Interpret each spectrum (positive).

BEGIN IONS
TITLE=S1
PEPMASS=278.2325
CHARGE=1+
58.0657 82 C3H8N+
86.0603 95 C4H8NO+
88.0759 117 C4H10NO+
166.1072 78 C6H16NO4+
186.1854 619 C11H24NO+ loss of C3H8O3
224.1230 96
230.2122 240 C13H28NO2+ loss of CH4O2
278.2325 999 C14H32NO4+ precursor
END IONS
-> Likely formula C14H31NO4 ([M+H]+, ion C14H32NO4+). Class: Organonitrogen compounds. Retention time: 162 s.
Chance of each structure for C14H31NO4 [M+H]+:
  0.18 CCCCCCCC[N+]([O-])(CCO)CCOCCO (in silico)
  0.04 3-[2,3-dihydroxypropyl(octyl)amino]propane-1,2-diol, CCCCCCCCN(CC(O)CO)CC(O)CO
  0.78 other

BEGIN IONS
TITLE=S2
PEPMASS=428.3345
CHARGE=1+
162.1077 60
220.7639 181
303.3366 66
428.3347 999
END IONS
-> The ion is C22H47NNaO5+. This ion alone may not settle the call. Retention time: 256 s.

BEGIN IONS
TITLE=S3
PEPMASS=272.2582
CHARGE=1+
50.0685 73
57.0706 102 C4H9+
61.9136 55
86.0604 160 C4H8NO+
88.0759 92 C4H10NO+
100.0759 205 C5H10NO+
128.1583 68
161.0035 56
224.1016 123
224.1232 64
254.2477 999 C16H32NO+ loss of H2O
272.2578 527 C16H34NO2+ precursor
END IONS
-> Likely formula C16H33NO2 ([M+H]+, ion C16H34NO2+). Retention time: 256 s.
Chance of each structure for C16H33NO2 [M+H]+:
  0.11 CCCCCCCCCCCCN1CCOC(O)C1 (in silico)
  0.89 other

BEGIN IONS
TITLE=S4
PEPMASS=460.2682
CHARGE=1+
51.9204 48
69.0340 70 C4H5O+
99.0349 53
119.0856 999 C9H11+
135.0804 329 C9H11O+
140.0118 55
220.2290 299
END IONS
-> The ion is C26H38NO6+. A better scan would help confirm this. Retention time: 321 s.

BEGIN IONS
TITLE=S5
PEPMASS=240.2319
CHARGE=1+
57.0705 164 C4H9+
71.0859 75 C5H11+
72.0450 399 C3H6NO+
217.7571 314
217.7834 55
240.2320 999 C15H30NO+ precursor
END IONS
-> Likely formula C15H29NO ([M+H]+, ion C15H30NO+). Retention time: 340 s.
Chance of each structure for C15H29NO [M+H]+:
  0.12 pentadec-2-enal oxime, CCCCCCCCCCCCC=CC=NO
  0.88 other

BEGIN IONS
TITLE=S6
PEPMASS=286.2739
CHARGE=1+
57.0706 363 C4H9+
58.0659 36
62.0607 198 C2H8NO+
71.0862 178 C5H11+
72.0450 514 C3H6NO+
85.1016 99 C6H13+
86.0602 48 C4H8NO+
97.1071 27
99.9969 27
224.1253 77
240.2314 467
240.2674 127
258.2791 999 C16H36NO+ loss of CO
268.2331 36
268.2634 391 C17H34NO+ loss of H2O
286.2742 724 C17H36NO2+ precursor
END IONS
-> Likely formula C17H35NO2 ([M+H]+, ion C17H36NO2+). Retention time: 357 s.

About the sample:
The study covers: Botrytis cinerea, Bacillus subtilis
Instrument: Q Exactive HF
Method: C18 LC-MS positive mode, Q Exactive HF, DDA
Title: Botrytis-Bacillus - Interaction
Keywords: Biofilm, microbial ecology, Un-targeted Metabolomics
